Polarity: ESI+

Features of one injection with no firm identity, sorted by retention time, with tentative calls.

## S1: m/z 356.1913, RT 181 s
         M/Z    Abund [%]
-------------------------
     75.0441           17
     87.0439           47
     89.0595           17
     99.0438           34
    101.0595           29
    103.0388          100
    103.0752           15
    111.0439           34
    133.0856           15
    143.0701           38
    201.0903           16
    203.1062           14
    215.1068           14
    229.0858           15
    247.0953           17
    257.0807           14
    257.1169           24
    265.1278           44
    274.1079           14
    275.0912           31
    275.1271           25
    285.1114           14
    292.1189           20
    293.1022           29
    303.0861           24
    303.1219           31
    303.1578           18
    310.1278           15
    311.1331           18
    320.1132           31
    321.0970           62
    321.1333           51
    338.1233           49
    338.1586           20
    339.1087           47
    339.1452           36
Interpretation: Precursor loses C2H7N to 311.1331, C3H9NO2 to 265.1278. Fragments with one fitting formula: 143.0701 C7H11O3+, 111.0439 C6H7O2+, 103.0752 C5H11O2+, 103.0388 C4H7O3+, 101.0595 C5H9O2+, 99.0438 C5H7O2+, 89.0595 C4H9O2+, 87.0439 C4H7O2+, 75.0441 C3H7O2+. Possible markers: 89.0595 (polyethylene glycol unit).

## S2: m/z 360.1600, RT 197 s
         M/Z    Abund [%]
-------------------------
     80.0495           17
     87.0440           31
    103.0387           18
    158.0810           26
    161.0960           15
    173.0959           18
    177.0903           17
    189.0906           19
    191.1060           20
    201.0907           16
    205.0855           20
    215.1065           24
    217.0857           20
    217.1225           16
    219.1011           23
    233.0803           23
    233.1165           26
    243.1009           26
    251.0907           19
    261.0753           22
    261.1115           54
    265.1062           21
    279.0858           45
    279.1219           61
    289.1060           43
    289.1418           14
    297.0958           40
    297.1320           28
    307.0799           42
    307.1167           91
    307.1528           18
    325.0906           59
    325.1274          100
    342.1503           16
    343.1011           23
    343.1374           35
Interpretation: Precursor loses H2O to 342.1503. Fragments with one fitting formula: 158.0810 C7H12NO3+, 103.0387 C4H7O3+, 87.0440 C4H7O2+, 80.0495 C5H6N+.

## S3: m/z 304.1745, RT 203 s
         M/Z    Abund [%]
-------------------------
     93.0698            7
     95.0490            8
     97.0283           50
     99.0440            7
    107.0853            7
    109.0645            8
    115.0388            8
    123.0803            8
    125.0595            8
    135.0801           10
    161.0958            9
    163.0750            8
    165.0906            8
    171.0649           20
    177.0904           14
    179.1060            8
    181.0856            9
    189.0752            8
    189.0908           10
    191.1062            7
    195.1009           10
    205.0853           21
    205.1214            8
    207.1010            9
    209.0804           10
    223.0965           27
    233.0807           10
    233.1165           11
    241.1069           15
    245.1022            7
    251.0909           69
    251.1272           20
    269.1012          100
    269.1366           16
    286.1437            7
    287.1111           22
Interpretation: Precursor loses H2O + NH3 to 269.1366. Fragments with one fitting formula: 171.0649 C8H11O4+, 135.0801 C9H11O+, 125.0595 C7H9O2+, 123.0803 C8H11O+, 115.0388 C5H7O3+, 109.0645 C7H9O+, 107.0853 C8H11+, 99.0440 C5H7O2+, 97.0283 C5H5O2+, 95.0490 C6H7O+, 93.0698 C7H9+.

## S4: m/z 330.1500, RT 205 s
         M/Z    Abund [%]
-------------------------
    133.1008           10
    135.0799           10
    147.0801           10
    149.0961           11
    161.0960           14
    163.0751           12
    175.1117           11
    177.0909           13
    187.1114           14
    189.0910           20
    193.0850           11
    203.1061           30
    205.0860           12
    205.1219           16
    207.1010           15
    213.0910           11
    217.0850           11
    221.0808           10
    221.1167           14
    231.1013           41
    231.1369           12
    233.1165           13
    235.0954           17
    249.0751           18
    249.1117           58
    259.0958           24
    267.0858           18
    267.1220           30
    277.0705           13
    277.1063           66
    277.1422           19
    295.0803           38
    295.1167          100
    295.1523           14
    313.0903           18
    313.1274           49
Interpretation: Fragments with one fitting formula: 149.0961 C10H13O+.

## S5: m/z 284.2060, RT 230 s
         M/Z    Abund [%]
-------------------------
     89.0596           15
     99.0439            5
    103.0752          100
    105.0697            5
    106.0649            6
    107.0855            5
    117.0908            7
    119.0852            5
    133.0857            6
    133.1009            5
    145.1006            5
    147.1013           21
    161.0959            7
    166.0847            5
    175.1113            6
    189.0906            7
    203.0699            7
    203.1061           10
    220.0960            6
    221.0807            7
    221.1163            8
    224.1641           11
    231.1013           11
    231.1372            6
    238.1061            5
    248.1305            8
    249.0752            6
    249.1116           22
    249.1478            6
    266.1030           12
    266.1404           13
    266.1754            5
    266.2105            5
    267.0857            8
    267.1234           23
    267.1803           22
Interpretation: [M+NH4]+ of C12H26O6; best candidate, uncertain: 2,5,8,11,14,17-Hexaoxaoctadecane, COCCOCCOCCOCCOCCOC. Likely class: Organooxygen compounds.
Assigned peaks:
  267.1803 C12H27O6+
  147.1013 C7H15O3+
  119.0852 C9H11+
  117.0908 C6H13O2+
  107.0855 C8H11+
  105.0697 C8H9+
  103.0752 C5H11O2+
  99.0439 C5H7O2+
  89.0596 C4H9O2+
Structure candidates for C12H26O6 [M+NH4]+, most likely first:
  2,5,8,11,14,17-Hexaoxaoctadecane, COCCOCCOCCOCCOCCOC, p=54%
  none of these, p=46%

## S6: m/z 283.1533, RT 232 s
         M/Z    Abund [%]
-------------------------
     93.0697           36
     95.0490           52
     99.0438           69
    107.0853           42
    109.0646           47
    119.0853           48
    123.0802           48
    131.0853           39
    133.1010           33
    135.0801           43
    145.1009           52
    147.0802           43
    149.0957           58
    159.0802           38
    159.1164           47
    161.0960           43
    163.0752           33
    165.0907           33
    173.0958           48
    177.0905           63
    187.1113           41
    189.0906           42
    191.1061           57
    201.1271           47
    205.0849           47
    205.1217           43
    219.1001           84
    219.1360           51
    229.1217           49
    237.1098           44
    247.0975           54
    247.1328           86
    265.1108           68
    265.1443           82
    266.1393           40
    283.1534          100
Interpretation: Likely formula C15H22O5 ([M+H]+, ion C15H23O5+).
Assigned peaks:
  283.1534 C15H23O5+ precursor
  247.1328 C15H19O3+
  229.1217 C15H17O2+
  205.1217 C13H17O2+
  205.0849 C12H13O3+
  201.1271 C14H17O+
  191.1061 C12H15O2+
  189.0906 C12H13O2+
  187.1113 C13H15O+
  177.0905 C11H13O2+
  173.0958 C12H13O+
  165.0907 C10H13O2+
  163.0752 C10H11O2+
  161.0960 C11H13O+
  159.1164 C12H15+
  149.0957 C10H13O+
  147.0802 C10H11O+
  135.0801 C9H11O+
  131.0853 C10H11+
  123.0802 C8H11O+
  119.0853 C9H11+
  109.0646 C7H9O+
  107.0853 C8H11+
  99.0438 C5H7O2+
  95.0490 C6H7O+
  93.0697 C7H9+
Structure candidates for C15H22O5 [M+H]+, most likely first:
  artemisinin, CC1CCC2C(C)C(=O)OC3OC4(C)CCC1C32OO4, p=27%
  CCC1C(=O)OC2OC3(C)CCC4CCCC1C42OO3, p=7%
  CC1COC2OC3(C)CCC4C(C)C(=O)CC1C24OO3, p=6%
  CC1CCC2CC(=O)OC3(C)OC4(C)CCC1C23OO4, p=6%
  CC12CC3OC4CCC(=O)OC4CC3OC1CCCO2, p=5%
  none of these, p=49%

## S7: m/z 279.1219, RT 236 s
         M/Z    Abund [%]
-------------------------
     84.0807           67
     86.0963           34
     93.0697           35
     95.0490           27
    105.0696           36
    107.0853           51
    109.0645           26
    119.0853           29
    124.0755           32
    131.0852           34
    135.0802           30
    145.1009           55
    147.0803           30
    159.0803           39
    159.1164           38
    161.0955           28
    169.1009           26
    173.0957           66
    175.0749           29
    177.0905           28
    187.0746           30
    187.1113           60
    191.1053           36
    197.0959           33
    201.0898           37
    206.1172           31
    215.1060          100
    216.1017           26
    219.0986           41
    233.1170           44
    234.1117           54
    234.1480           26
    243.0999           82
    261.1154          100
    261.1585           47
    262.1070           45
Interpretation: Precursor loses 2 H2O to 243.0999, CH2O2 to 233.1170, CH2O2 + H2O to 215.1060, C5H8O4 to 147.0803. Fragments with one fitting formula: 169.1009 C13H13+, 159.1164 C12H15+, 135.0802 C9H11O+, 131.0852 C10H11+, 124.0755 C7H10NO+, 119.0853 C9H11+, 109.0645 C7H9O+, 107.0853 C8H11+, 105.0696 C8H9+, 95.0490 C6H7O+, 93.0697 C7H9+, 86.0963 C5H12N+, 84.0807 C5H10N+. Possible markers: 86.0963 (leucine or isoleucine immonium), 84.0807 (lysine or pipecolate immonium).

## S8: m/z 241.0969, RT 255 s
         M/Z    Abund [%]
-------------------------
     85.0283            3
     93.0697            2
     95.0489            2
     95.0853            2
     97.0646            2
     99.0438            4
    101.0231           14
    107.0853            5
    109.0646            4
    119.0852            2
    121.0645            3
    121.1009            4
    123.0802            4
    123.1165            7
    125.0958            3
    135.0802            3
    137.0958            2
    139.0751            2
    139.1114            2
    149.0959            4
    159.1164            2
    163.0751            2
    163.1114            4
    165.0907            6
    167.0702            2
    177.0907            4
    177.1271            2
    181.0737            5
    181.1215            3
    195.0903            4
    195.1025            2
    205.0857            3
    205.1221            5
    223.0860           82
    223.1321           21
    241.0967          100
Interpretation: [M+H]+ of C14H12N2O2; a weak lead is O=C(O)CCc1nccc2c1[nH]c1ccccc12 or something close to it.
Assigned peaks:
  241.0967 C14H13N2O2+ precursor
  223.0860 C14H11N2O+
  195.0903 C13H11N2+
  109.0646 C7H9O+
  99.0438 C5H7O2+
  85.0283 C4H5O2+
Structure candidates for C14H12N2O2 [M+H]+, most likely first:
  O=C(O)CCc1nccc2c1[nH]c1ccccc12, p=10%
  none of these, p=90%

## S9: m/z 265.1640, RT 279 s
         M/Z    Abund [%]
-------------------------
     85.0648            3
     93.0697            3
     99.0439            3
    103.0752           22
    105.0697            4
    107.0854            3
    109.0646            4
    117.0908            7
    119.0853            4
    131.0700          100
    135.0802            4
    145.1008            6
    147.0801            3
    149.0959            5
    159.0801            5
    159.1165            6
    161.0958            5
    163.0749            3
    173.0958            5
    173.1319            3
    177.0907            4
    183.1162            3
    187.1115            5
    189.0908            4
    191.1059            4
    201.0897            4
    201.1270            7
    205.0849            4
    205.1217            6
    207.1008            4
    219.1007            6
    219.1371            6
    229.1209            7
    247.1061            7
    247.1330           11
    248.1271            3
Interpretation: Likely formula C12H24O6 ([M+H]+, ion C12H25O6+).
Assigned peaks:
  161.0958 C11H13O+
  149.0959 C10H13O+
  131.0700 C6H11O3+
  117.0908 C6H13O2+
  109.0646 C7H9O+
  103.0752 C5H11O2+
Structure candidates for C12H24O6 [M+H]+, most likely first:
  18-Crown-6, C1COCCOCCOCCOCCOCCO1, p=19%
  CC(O)COC(C)COC(C)COC(C)C(=O)O (in silico), p=4%
  2-[2-(2-hydroxypropoxy)propoxy]propyl 2-hydroxypropanoate, CC(O)COC(C)COC(C)COC(=O)C(C)O, p=3%
  none of these, p=74%

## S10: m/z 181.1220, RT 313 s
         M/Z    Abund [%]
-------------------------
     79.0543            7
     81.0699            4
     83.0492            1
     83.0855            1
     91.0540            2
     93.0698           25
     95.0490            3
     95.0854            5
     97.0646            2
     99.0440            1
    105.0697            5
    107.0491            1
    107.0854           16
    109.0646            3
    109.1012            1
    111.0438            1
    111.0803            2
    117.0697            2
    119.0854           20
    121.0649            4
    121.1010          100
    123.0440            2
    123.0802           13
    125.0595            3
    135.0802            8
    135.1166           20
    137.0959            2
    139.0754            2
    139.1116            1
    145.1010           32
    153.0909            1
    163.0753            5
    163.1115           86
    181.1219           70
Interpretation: Likely Dihydroactinidiolide, CC1(C)CCCC2(C)OC(=O)C=C12 (C11H16O2, [M+H]+). Likely class: Benzofurans.
Assigned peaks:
  181.1219 C11H17O2+ precursor
  163.1115 C11H15O+
  135.1166 C10H15+
  135.0802 C9H11O+
  123.0802 C8H11O+
  119.0854 C9H11+
  107.0854 C8H11+
  105.0697 C8H9+
  95.0854 C7H11+
  93.0698 C7H9+
  79.0543 C6H7+
Structure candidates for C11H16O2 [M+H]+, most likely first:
  Dihydroactinidiolide, CC1(C)CCCC2(C)OC(=O)C=C12, p=81%
  none of these, p=19%

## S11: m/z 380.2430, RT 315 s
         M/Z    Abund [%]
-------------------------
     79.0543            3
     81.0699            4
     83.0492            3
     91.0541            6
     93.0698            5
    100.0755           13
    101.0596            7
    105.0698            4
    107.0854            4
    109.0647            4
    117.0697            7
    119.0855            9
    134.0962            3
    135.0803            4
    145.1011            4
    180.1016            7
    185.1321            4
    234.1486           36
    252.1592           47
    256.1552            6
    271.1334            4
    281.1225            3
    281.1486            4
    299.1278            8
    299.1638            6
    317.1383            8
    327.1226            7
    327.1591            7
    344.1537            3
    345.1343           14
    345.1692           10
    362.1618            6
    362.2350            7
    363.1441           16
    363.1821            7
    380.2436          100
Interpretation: Likely formula C21H33NO5 ([M+H]+, ion C21H34NO5+).
Assigned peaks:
  380.2436 C21H34NO5+ precursor
  299.1638 C19H23O3+
  252.1592 C14H22NO3+
  234.1486 C14H20NO2+
  185.1321 C14H17+
  180.1016 C10H14NO2+
  135.0803 C9H11O+
  134.0962 C9H12N+
  119.0855 C9H11+
  117.0697 C9H9+
  109.0647 C7H9O+
  107.0854 C8H11+
  105.0698 C8H9+
  101.0596 C5H9O2+
  100.0755 C5H10NO+
  93.0698 C7H9+
  91.0541 C7H7+
  83.0492 C5H7O+
  81.0699 C6H9+
  79.0543 C6H7+

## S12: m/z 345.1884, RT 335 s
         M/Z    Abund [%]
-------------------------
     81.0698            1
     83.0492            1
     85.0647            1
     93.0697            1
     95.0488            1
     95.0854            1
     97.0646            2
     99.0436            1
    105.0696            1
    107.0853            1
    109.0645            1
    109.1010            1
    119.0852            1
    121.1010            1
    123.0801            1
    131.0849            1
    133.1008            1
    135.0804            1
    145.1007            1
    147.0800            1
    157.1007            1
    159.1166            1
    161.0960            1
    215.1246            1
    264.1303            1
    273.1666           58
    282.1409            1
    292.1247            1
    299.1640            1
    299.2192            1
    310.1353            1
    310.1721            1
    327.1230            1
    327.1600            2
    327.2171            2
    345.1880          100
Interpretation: Likely formula C15H30O7 ([M+Na]+, ion C15H30NaO7+). A better scan would help confirm this.
Assigned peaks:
  345.1880 C15H30NaO7+ precursor
  273.1666 C12H26NaO5+
Structure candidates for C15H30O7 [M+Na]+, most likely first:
  CCCCOCCOCCOCCOCCOCCC(=O)O, p=38%
  CC(O)COC(C)COC(C)COC(C)COCCC(=O)O, p=3%
  none of these, p=59%

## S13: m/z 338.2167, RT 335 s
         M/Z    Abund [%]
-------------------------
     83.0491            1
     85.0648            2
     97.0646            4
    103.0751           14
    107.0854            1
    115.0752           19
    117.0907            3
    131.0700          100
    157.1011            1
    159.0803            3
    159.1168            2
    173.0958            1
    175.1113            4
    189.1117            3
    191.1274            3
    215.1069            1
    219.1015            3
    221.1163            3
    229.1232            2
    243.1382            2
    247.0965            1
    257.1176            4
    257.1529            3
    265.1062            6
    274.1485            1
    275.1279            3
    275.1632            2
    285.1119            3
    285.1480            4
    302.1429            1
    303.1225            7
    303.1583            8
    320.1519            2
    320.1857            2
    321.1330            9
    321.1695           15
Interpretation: Likely formula C15H28O7 ([M+NH4]+, ion C15H32NO7+).
Assigned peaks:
  131.0700 C6H11O3+
  115.0752 C6H11O2+
  103.0751 C5H11O2+
  97.0646 C6H9O+

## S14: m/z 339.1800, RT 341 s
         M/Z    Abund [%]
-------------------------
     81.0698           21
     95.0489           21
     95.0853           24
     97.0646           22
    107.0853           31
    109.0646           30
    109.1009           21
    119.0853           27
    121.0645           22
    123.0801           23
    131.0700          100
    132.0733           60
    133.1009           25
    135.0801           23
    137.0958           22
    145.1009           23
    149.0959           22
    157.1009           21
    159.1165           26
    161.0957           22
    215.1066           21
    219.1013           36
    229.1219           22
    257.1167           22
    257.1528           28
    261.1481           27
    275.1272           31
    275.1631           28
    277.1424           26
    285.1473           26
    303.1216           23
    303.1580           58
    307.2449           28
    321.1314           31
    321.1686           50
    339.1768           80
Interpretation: Precursor loses H2O to 321.1686, 2 H2O to 303.1580, 3 H2O to 285.1473, CH2O2 + H2O to 275.1631. Fragments with one fitting formula: 159.1165 C12H15+, 157.1009 C12H13+, 149.0959 C10H13O+, 137.0958 C9H13O+, 135.0801 C9H11O+, 131.0700 C6H11O3+, 123.0801 C8H11O+, 121.0645 C8H9O+, 119.0853 C9H11+, 109.1009 C8H13+, 109.0646 C7H9O+, 107.0853 C8H11+, 97.0646 C6H9O+, 95.0853 C7H11+, 95.0489 C6H7O+, 81.0698 C6H9+.

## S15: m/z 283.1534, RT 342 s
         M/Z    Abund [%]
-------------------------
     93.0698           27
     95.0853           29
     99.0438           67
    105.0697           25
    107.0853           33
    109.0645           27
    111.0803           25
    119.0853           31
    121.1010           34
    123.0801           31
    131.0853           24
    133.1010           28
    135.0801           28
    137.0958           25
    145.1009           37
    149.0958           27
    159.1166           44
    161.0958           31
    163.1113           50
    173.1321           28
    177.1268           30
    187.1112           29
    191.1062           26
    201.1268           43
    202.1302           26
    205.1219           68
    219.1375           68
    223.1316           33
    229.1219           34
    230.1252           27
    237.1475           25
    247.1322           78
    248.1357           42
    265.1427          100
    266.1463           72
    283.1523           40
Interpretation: Likely formula C15H22O5 ([M+H]+, ion C15H23O5+).
Assigned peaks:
  283.1523 C15H23O5+ precursor
  265.1427 C15H21O4+
  247.1322 C15H19O3+
  237.1475 C14H21O3+
  229.1219 C15H17O2+
  223.1316 C13H19O3+
  219.1375 C14H19O2+
  205.1219 C13H17O2+
  201.1268 C14H17O+
  191.1062 C12H15O2+
  187.1112 C13H15O+
  177.1268 C12H17O+
  173.1321 C13H17+
  163.1113 C11H15O+
  161.0958 C11H13O+
  159.1166 C12H15+
  149.0958 C10H13O+
  137.0958 C9H13O+
  135.0801 C9H11O+
  131.0853 C10H11+
  123.0801 C8H11O+
  119.0853 C9H11+
  111.0803 C7H11O+
  109.0645 C7H9O+
  107.0853 C8H11+
  105.0697 C8H9+
  99.0438 C5H7O2+
  95.0853 C7H11+
  93.0698 C7H9+
Structure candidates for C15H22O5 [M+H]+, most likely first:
  CCC1C(=O)OC2OC3(C)CCC4CCCC1C42OO3, p=7%
  artemisinin, CC1CCC2C(C)C(=O)OC3OC4(C)CCC1C32OO4, p=5%
  CC1CCC2C(C)C(=O)OC3OC4CC1C32OC4(C)O, p=3%
  none of these, p=85%

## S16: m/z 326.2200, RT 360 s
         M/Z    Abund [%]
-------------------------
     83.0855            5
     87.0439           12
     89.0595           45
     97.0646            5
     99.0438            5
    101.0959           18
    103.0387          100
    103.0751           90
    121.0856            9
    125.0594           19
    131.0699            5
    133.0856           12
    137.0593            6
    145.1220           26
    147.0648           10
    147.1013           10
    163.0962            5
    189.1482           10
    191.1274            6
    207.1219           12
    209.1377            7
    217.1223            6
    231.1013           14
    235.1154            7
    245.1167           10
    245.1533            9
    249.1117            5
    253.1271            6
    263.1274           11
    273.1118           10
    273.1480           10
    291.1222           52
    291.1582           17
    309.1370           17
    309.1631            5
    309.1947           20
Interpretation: Fragments with one fitting formula: 147.1013 C7H15O3+, 145.1220 C8H17O2+, 125.0594 C7H9O2+, 103.0751 C5H11O2+, 103.0387 C4H7O3+, 101.0959 C6H13O+, 97.0646 C6H9O+, 89.0595 C4H9O2+, 87.0439 C4H7O2+, 83.0855 C6H11+. Possible markers: 89.0595 (polyethylene glycol unit).
